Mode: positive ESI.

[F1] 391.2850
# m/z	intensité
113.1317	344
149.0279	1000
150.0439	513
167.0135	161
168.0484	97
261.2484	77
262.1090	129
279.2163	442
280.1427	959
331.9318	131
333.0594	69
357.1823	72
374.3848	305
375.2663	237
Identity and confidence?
Best ion formula, uncertain: C24H39O4+. Much of the strong signal is not assigned to this ion. tR 29.1 min.

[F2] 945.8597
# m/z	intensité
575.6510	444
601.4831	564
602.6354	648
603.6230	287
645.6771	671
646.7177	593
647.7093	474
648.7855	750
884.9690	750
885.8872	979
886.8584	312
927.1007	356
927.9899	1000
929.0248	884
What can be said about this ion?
Best ion formula, uncertain: C59H113N2O6+. Another ion of the same compound would help confirm this. tR 28.8 min.

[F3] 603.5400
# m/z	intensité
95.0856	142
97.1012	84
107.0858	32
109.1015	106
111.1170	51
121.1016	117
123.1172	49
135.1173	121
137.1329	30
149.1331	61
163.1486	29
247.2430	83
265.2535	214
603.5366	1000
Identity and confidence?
Fragments with one fitting formula: 163.1486 C12H19+, 149.1331 C11H17+, 137.1329 C10H17+, 135.1173 C10H15+, 123.1172 C9H15+, 121.1016 C9H13+, 111.1170 C8H15+, 109.1015 C8H13+, 107.0858 C8H11+, 97.1012 C7H13+, 95.0856 C7H11+. Candidate ion formulas, none certain: C36H75O4S+ 0.11. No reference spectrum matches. tR 28.8 min.

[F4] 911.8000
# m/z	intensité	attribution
603.5370	89	C39H71O4+
604.5405	211
605.5491	113
606.5564	161
607.5636	79	C37H76NaO4+
608.5718	82
625.5189	106	C39H70NaO4+
626.5229	252
627.5300	123
628.5381	163
629.5459	75
630.5538	66
654.5535	32
911.7974	1000	C57H108NaO6+ precursor
Which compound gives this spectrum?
Best ion formula, uncertain: C57H108NaO6+. Another ion of the same compound would help confirm this. (p = 0.79). tR 29.0 min.

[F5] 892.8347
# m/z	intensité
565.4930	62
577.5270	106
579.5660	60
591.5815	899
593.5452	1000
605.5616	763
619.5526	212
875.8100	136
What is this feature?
Best ion formula, uncertain: C56H110NO6+. tR 29.0 min.

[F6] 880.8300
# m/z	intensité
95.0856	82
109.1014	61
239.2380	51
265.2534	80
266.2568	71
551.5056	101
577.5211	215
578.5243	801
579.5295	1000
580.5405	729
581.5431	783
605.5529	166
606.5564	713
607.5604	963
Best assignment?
Best ion formula, uncertain: C55H108NO6+. What was isolated is the M+2 isotope of that ion. tR 28.9 min.

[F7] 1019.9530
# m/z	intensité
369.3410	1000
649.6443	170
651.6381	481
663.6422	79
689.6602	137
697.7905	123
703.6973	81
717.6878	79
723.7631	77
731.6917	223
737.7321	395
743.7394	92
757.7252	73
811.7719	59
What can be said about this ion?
Best ion formula, uncertain: C72H123O2+. A better scan would help confirm this. Much of the strong signal is not assigned to this ion. tR 29.3 min.

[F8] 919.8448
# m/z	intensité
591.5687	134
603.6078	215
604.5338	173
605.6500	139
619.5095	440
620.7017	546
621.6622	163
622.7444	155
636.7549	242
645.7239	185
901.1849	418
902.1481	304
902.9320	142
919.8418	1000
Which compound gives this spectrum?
Best ion formula, uncertain: C57H111N2O6+. Another ion of the same compound would help confirm this. tR 28.8 min.

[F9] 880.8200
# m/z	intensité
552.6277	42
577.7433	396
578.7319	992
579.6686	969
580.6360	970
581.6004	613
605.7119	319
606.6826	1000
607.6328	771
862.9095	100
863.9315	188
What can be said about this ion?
Best ion formula, uncertain: C55H108NO6+. What was isolated is the M+2 isotope of that ion. tR 28.7 min.

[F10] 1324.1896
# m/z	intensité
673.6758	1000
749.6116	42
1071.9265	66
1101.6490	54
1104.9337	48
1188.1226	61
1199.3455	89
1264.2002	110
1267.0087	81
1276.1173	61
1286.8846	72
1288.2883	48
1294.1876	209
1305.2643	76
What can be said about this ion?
Best ion formula, uncertain: C90H156NaO4+. Another ion of the same compound would help confirm this. tR 29.3 min.

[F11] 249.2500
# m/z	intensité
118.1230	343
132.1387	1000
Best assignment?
No formula scored well. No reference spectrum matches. tR 29.1 min.

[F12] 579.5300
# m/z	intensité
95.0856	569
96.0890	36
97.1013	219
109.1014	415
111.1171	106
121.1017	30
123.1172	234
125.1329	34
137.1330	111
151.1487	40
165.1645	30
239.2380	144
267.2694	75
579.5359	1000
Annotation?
Fragments with one fitting formula: 165.1645 C12H21+, 151.1487 C11H19+, 137.1330 C10H17+, 125.1329 C9H17+, 123.1172 C9H15+, 121.1017 C9H13+, 111.1171 C8H15+, 109.1014 C8H13+, 97.1013 C7H13+, 95.0856 C7H11+. No formula scored well. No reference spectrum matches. tR 28.8 min.

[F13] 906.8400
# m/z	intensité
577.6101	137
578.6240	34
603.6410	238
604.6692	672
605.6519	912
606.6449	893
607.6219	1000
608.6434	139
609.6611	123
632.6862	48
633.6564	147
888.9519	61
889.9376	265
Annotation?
Best ion formula, uncertain: C57H110NO6+. What was isolated is the M+2 isotope of that ion. tR 28.9 min.

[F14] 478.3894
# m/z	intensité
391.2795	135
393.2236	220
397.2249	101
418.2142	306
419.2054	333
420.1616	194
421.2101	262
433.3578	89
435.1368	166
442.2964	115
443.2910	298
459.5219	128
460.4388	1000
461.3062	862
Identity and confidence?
Best ion formula, uncertain: C29H52NO4+. tR 29.1 min.

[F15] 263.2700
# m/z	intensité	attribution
104.9925	39
132.1387	1000	C7H18NO+
Identity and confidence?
Best ion formula, uncertain: C14H35N2O2+. (p = 0.74). tR 28.9 min.

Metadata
Mass spectrometer: LTQ Velos ETD
Study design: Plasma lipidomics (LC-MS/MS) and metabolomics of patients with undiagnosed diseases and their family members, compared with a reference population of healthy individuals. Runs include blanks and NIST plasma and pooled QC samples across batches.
Method: LC-MS/MS lipidomics, positive mode
Run type: pooled QC
Project: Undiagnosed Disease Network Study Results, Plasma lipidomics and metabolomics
